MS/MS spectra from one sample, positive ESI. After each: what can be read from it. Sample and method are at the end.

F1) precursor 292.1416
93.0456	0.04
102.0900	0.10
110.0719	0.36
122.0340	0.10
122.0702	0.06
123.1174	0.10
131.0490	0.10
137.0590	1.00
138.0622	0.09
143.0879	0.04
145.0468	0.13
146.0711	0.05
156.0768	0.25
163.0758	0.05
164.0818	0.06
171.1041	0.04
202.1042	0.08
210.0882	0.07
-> Formula candidates: C13H18N5O3+ 0.16. Fragments with one fitting formula: 123.1174 C9H15+, 122.0340 C5H4N3O+. Elutes at 3.7 min.

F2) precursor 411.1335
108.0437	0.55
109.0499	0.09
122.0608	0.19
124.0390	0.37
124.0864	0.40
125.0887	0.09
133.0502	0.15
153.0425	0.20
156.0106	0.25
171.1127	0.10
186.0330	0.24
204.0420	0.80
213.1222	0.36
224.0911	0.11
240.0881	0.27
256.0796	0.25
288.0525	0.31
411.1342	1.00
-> Likely formula C17H22N4O6S ([M+H]+, ion C17H23N4O6S+). Confidence 0.87. Elutes at 2.1 min.
Annotated peaks: 108.0437 = C6H6NO+ | 122.0608 = C7H8NO+ | 124.0390 = C6H6NO2+ | 124.0864 = C6H10N3+ | 156.0106 = C6H6NO2S+ | 171.1127 = C8H15N2O2+ | 204.0420 = C6H10N3O3S+ | 213.1222 = C10H17N2O3+ | 224.0911 = C11H14NO4+ | 288.0525 = C11H14NO6S+ | 411.1342 = C17H23N4O6S+ precursor
Chance of each structure for C17H22N4O6S [M+H]+: Cc1cc(C)nc(NS(=O)(=O)c2ccc(NC3OCC(O)C(O)C3O)cc2)n1 (in silico), p=0.16 | Cc1cc(C)nc(NS(=O)(=O)c2ccc(NC3OC(CO)C(O)C3O)cc2)n1 (in silico), p=0.04 | none of these, p=0.80

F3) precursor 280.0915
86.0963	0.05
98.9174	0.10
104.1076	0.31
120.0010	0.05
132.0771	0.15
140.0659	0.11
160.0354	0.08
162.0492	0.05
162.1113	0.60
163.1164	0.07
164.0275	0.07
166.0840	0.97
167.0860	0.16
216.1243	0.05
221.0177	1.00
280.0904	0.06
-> [M+Na]+ of C8H20NO6P, probably Glycero-3-phosphocholine, C[N+](C)(C)CCOP(=O)([O-])OCC(O)CO. Likely class: Glycerophospholipids. Confidence 0.80. Elutes at 0.3 min.
Annotated peaks: 86.0963 = C5H12N+ | 104.1076 = C5H14NO+ choline | 162.1113 = C7H16NO3+ | 221.0177 = C5H11NaO6P+ (C3H9N lost) | 280.0904 = C8H20NNaO6P+ precursor
Chance of each structure for C8H20NO6P [M+Na]+: Glycero-3-phosphocholine, C[N+](C)(C)CCOP(=O)([O-])OCC(O)CO, p=0.80 | beta-glycerylphosphocholine, C[N+](C)(C)CCOP(=O)([O-])OC(CO)CO, p=0.07 | none of these, p=0.13

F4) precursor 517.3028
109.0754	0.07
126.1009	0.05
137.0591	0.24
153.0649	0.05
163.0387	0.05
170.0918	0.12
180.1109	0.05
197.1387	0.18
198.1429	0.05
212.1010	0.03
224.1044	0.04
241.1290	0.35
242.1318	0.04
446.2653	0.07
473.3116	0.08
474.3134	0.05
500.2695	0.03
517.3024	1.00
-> Neutral losses: CO2 to 473.3116. Fragments with one fitting formula: 109.0754 C6H9N2+. Elutes at 3.9 min.

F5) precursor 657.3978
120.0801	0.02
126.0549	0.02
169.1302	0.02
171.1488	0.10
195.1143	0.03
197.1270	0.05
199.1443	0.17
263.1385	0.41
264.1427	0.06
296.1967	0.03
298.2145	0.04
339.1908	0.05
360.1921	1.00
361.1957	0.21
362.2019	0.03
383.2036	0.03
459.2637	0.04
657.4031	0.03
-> Likely CC(C)C(N)C(=O)NC(C(=O)NC(C(=O)N1CCCC1C(=O)N1CCCC1C(=O)NC(Cc1ccccc1)C(=O)O)C(C)C)C(C)C or a close isomer (C34H52N6O7, [M+H]+). Likely class: Polypeptides. Confidence 0.72. Elutes at 4.3 min.
Annotated peaks: 171.1488 = C9H19N2O+ | 197.1270 = C10H17N2O2+ | 199.1443 = C10H19N2O2+ | 263.1385 = C14H19N2O3+ | 298.2145 = C20H28NO+
Chance of each structure for C34H52N6O7 [M+H]+: CC(C)C(N)C(=O)NC(C(=O)NC(C(=O)N1CCCC1C(=O)N1CCCC1C(=O)NC(Cc1ccccc1)C(=O)O)C(C)C)C(C)C, p=0.72 | none of these, p=0.28

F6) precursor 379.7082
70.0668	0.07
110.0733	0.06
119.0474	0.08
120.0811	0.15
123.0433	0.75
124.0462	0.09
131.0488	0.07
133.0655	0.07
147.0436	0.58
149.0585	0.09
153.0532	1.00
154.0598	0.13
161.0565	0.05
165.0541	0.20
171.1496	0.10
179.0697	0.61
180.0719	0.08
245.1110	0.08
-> Fragments with one fitting formula: 171.1496 C9H19N2O+, 120.0811 C8H10N+. Elutes at 3.9 min.

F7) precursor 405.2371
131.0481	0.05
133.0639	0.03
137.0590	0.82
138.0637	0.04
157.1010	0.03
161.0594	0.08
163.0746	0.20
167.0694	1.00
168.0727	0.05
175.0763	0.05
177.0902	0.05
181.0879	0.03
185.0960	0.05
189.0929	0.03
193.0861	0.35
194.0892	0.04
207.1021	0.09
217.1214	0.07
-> Tentative composition C18H39NaO6P+. The call may need more than this one scan. Confidence 0.55. Elutes at 4.6 min.
Annotated peaks: 131.0481 = C9H7O+ | 137.0590 = C8H9O2+ | 163.0746 = C10H11O2+ | 167.0694 = C9H11O3+ | 177.0902 = C11H13O2+

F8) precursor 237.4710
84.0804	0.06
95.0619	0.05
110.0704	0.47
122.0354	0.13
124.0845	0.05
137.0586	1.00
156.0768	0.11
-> No confident match or formula. Elutes at 3.3 min.

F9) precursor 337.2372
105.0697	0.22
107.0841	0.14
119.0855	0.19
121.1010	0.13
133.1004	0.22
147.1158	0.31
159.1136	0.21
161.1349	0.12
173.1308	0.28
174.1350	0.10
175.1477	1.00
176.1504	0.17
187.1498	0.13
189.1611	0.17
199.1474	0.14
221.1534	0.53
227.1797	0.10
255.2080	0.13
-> Likely formula C20H32O4 ([M+H]+, ion C20H33O4+). Confidence 0.86. Elutes at 5.0 min.
Annotated peaks: 105.0697 = C8H9+ | 107.0841 = C8H11+ | 119.0855 = C9H11+ | 121.1010 = C9H13+ | 133.1004 = C10H13+ | 147.1158 = C11H15+ | 173.1308 = C13H17+ | 175.1477 = C13H19+ | 221.1534 = C14H21O2+ | 227.1797 = C17H23+

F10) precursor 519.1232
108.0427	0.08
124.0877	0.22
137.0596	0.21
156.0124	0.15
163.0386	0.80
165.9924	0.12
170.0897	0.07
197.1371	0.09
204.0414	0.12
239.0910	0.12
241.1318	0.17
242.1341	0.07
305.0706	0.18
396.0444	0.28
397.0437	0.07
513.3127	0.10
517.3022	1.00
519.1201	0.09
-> Likely formula C20H22N8O5S2 ([M+H]+, ion C20H23N8O5S2+). Likely class: Benzene and substituted derivatives. This scan alone may not settle the call. Confidence 0.90. Elutes at 3.9 min.
Chance of each structure for C20H22N8O5S2 [M+H]+: Cc1cc(C)nc(NS(=O)(=O)c2ccc(NC(=O)Nc3ccc(S(=O)(=O)N=C(N)N)cc3)cc2)n1 (in silico), p=0.13 | none of these, p=0.87

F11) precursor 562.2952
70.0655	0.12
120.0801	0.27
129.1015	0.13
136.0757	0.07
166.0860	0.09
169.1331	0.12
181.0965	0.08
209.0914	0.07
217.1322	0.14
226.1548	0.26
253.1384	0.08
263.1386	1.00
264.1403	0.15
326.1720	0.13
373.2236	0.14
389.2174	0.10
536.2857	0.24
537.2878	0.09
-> Fragments with one fitting formula: 136.0757 C8H10NO+, 120.0801 C8H10N+, 70.0655 C4H8N+. Possible markers: 120.0801 (phenylalanine immonium). Elutes at 4.2 min.

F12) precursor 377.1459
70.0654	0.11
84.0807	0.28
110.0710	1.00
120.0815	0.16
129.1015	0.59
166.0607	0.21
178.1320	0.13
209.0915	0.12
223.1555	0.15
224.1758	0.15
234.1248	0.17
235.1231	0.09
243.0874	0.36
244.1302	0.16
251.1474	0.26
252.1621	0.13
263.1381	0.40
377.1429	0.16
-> Likely Riboflavin, Cc1cc2nc3c(=O)[nH]c(=O)nc-3n(CC(O)C(O)C(O)CO)c2cc1C or a close isomer (C17H20N4O6, [M+H]+). Likely class: Pteridines and derivatives. Confidence 0.78. Elutes at 3.3 min.
Annotated peaks: 70.0654 = C4H8N+ | 84.0807 = C5H10N+ | 110.0710 = C5H8N3+ | 129.1015 = C6H13N2O+ | 166.0607 = C7H8N3O2+ | 209.0915 = C10H13N2O3+ | 234.1248 = C14H18O3+• | 235.1231 = C16H15N2+ | 243.0874 = C12H11N4O2+ | 263.1381 = C14H19N2O3+ | 377.1429 = C17H21N4O6+ precursor
Chance of each structure for C17H20N4O6 [M+H]+: Riboflavin, Cc1cc2nc3c(=O)[nH]c(=O)nc-3n(CC(O)C(O)C(O)CO)c2cc1C, p=0.41 | Cc1cc2nc3[nH]c(=O)n(CC(O)C(O)C(O)CO)c(=O)c3nc2cc1C, p=0.13 | Cc1cc2nc(-c3nnco3)c(=O)n(CC(O)C(O)C(O)CO)c2cc1C, p=0.08 | Cc1cccc2c1nc1c(=O)n(C)c(=O)nc-1n2CC(O)C(O)C(O)CO, p=0.07 | Cc1ccc2c(nc3c(=O)[nH]c(=O)nc-3n2CC(O)C(O)C(O)CO)c1C, p=0.04 | none of these, p=0.27

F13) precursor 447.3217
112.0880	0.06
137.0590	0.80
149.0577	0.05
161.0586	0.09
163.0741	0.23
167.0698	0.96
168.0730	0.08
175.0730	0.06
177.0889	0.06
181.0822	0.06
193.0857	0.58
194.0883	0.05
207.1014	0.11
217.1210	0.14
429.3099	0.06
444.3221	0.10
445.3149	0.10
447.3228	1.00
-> Tentative composition C26H43N2O4+. Confidence 0.56. Elutes at 5.2 min.
Annotated peaks: 137.0590 = C8H9O2+ | 161.0586 = C10H9O2+ | 163.0741 = C10H11O2+ | 167.0698 = C9H11O3+ | 193.0857 = C11H13O3+ | 207.1014 = C12H15O3+ | 217.1210 = C14H17O2+ | 429.3099 = C26H41N2O3+ (H2O lost) | 447.3228 = C26H43N2O4+ precursor

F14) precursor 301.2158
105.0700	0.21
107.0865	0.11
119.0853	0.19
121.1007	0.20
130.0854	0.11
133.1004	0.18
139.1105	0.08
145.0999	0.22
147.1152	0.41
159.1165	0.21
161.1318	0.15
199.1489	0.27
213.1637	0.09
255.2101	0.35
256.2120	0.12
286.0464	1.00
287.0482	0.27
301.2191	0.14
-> Tentative composition C20H29O2+. Confidence 0.67. Elutes at 4.9 min.
Annotated peaks: 105.0700 = C8H9+ | 119.0853 = C9H11+ | 121.1007 = C9H13+ | 133.1004 = C10H13+ | 139.1105 = C9H15O+ | 145.0999 = C11H13+ | 147.1152 = C11H15+ | 159.1165 = C12H15+ | 161.1318 = C12H17+ | 213.1637 = C16H21+ (C4H8O2 lost) | 255.2101 = C19H27+ (CH2O2 lost)

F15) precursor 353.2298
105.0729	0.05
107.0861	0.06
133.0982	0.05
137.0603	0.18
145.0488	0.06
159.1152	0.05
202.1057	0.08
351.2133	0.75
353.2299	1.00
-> Formula candidates: C20H33O5+ 0.23. Fragments with one fitting formula: 137.0603 C8H9O2+, 107.0861 C8H11+. Elutes at 5.2 min.

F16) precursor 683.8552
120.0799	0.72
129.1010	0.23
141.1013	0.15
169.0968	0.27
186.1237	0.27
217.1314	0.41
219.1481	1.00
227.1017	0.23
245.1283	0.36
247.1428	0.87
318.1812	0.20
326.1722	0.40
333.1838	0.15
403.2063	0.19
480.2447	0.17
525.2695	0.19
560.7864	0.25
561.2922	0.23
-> Fragments with one fitting formula: 120.0799 C8H10N+. Possible markers: 120.0799 (phenylalanine immonium). Elutes at 4.5 min.

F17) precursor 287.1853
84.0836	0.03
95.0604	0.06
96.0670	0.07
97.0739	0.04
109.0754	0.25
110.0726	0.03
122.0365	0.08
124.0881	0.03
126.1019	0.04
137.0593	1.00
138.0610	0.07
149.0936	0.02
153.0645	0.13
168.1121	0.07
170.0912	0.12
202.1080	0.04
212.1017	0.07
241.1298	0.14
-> Fragments with one fitting formula: 109.0754 C6H9N2+, 95.0604 C5H7N2+. Elutes at 5.1 min.

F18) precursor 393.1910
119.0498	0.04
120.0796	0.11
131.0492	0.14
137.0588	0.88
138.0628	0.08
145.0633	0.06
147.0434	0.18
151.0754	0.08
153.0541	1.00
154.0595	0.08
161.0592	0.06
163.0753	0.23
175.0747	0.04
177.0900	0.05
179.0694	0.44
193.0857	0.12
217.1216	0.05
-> Formula candidates: C22H25N4O3+ 0.28. Elutes at 4.3 min.

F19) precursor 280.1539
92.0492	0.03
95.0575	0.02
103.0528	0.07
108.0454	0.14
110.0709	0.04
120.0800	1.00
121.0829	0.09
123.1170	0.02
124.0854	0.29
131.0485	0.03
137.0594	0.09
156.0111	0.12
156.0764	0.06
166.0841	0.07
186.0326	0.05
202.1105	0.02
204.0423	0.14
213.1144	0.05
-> Tentative composition C15H22NO4+. The call may need more than this one scan. Confidence 0.65. Elutes at 5.0 min.
Annotated peaks: 103.0528 = C8H7+ | 120.0800 = C8H10N+ | 137.0594 = C8H9O2+

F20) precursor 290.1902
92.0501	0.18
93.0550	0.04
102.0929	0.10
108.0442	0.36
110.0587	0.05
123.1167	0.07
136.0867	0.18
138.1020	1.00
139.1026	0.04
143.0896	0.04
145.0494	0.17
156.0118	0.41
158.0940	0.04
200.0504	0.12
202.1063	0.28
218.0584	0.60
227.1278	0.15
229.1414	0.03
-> Fragments with one fitting formula: 123.1167 C9H15+, 92.0501 C6H6N+. Elutes at 3.9 min.

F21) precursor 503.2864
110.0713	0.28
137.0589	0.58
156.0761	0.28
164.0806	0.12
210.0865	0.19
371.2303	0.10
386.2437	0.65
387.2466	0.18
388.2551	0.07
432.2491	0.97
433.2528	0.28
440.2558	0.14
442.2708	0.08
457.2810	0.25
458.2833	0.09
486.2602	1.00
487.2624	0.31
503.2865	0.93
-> Tentative composition C26H39N4O6+. Confidence 0.80. Elutes at 4.0 min.
Annotated peaks: 110.0713 = C5H8N3+ | 137.0589 = C8H9O2+ | 156.0761 = C6H10N3O2+ | 164.0806 = C8H10N3O+ | 210.0865 = C9H12N3O3+ | 386.2437 = C22H32N3O3+ | 432.2491 = C23H34N3O5+ (C3H5NO lost) | 440.2558 = C25H34N3O4+ (CH5NO2 lost) | 442.2708 = C25H36N3O4+ (CH3NO2 lost) | 457.2810 = C25H37N4O4+ (CH2O2 lost) | 486.2602 = C26H36N3O6+ (NH3 lost) | 503.2865 = C26H39N4O6+ precursor

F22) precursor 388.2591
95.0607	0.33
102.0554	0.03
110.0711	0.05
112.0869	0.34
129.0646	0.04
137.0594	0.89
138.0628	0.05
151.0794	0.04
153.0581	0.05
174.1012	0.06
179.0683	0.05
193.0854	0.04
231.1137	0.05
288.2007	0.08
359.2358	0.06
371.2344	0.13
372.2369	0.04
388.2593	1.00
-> Formula candidates: C22H34N3O3+ 0.83. Top candidate: [M+H]+ of C22H33N3O3. If C22H34N3O3+: fragment formulas: 231.1137 C13H15N2O2+, 193.0854 C11H13O3+, 174.1012 C10H12N3+, 137.0594 C8H9O2+, 129.0646 C5H9N2O2+, 112.0869 C5H10N3+, 110.0711 C5H8N3+, 95.0607 C5H7N2+. Elutes at 4.0 min.

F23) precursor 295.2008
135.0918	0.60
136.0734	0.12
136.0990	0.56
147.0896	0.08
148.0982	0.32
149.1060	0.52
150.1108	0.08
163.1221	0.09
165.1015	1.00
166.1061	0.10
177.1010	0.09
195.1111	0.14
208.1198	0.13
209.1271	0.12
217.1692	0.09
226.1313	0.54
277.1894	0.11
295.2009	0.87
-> Likely formula C16H26N2O3 ([M+H]+, ion C16H27N2O3+). Confidence 0.80. Elutes at 4.0 min.
Annotated peaks: 135.0918 = C8H11N2+ | 136.0990 = C8H12N2+• | 148.0982 = C9H12N2+• | 149.1060 = C9H13N2+ | 163.1221 = C10H15N2+ | 165.1015 = C9H13N2O+ | 177.1010 = C10H13N2O+ | 195.1111 = C10H15N2O2+ | 208.1198 = C11H16N2O2+• | 209.1271 = C11H17N2O2+ (C5H10O lost) | 217.1692 = C14H21N2+ (C2H6O3 lost) | 226.1313 = C11H18N2O3+• | 277.1894 = C16H25N2O2+ (H2O lost) | 295.2009 = C16H27N2O3+ precursor
Chance of each structure for C16H26N2O3 [M+H]+: N,N-dimethyl-4-(1,4,7-trioxa-10-azacyclododec-10-yl)aniline, CN(C)c1ccc(N2CCOCCOCCOCC2)cc1, p=0.15 | N,N-dimethyl-3-(1,4,7-trioxa-10-azacyclododec-10-yl)aniline, CN(C)c1cccc(N2CCOCCOCCOCC2)c1, p=0.10 | N-[3-[2-(2-ethoxyethoxy)ethyl-ethylamino]phenyl]acetamide, CCOCCOCCN(CC)c1cccc(NC(C)=O)c1, p=0.06 | none of these, p=0.69

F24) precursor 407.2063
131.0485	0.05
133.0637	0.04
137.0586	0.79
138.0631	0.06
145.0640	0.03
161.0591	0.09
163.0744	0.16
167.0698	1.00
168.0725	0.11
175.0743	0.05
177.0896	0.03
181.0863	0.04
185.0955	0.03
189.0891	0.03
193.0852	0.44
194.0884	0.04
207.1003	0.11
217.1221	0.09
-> [M+H]+ of C22H30O7; best candidate, uncertain: COc1cc(CCC(O)CC(O)CCc2cc(OC)c(O)c(OC)c2)ccc1O. Likely class: Diarylheptanoids. Confidence 0.66. Elutes at 4.6 min.
Annotated peaks: 131.0485 = C9H7O+ | 137.0586 = C8H9O2+ | 161.0591 = C10H9O2+ | 163.0744 = C10H11O2+ | 167.0698 = C9H11O3+ | 175.0743 = C11H11O2+ | 181.0863 = C10H13O3+ | 193.0852 = C11H13O3+ | 207.1003 = C12H15O3+ | 217.1221 = C14H17O2+
Chance of each structure for C22H30O7 [M+H]+: COc1cc(CCC(O)CC(O)CCc2cc(OC)c(O)c(OC)c2)ccc1O, p=0.66 | none of these, p=0.34

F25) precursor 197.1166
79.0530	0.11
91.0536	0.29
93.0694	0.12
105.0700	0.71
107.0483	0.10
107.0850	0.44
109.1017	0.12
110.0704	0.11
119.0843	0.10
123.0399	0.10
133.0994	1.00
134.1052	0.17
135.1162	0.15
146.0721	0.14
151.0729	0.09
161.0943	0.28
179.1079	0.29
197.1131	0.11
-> [M+H]+ of C11H16O3, probably Loliolide, CC1(C)CC(O)CC2(C)OC(=O)C=C12. Confidence 0.87. Elutes at 3.7 min.
Annotated peaks: 79.0530 = C6H7+ | 91.0536 = C7H7+ | 93.0694 = C7H9+ | 105.0700 = C8H9+ (C3H8O3 lost) | 107.0483 = C7H7O+ (C4H10O2 lost) | 107.0850 = C8H11+ (C3H6O3 lost) | 109.1017 = C8H13+ (C3H4O3 lost) | 119.0843 = C9H11+ (C2H6O3 lost) | 135.1162 = C10H15+ (CH2O3 lost) | 146.0721 = C10H10O+•
Chance of each structure for C11H16O3 [M+H]+: Loliolide, CC1(C)CC(O)CC2(C)OC(=O)C=C12, p=0.87 | none of these, p=0.13

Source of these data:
Mass spectrometer: maXis
Sample: run type: blank; method: C18 reverse phase UHPLC, maXis Impact HD, ESI positive, LC-MS/MS
Data set: GFOP - Food - Italy - Italy plate1
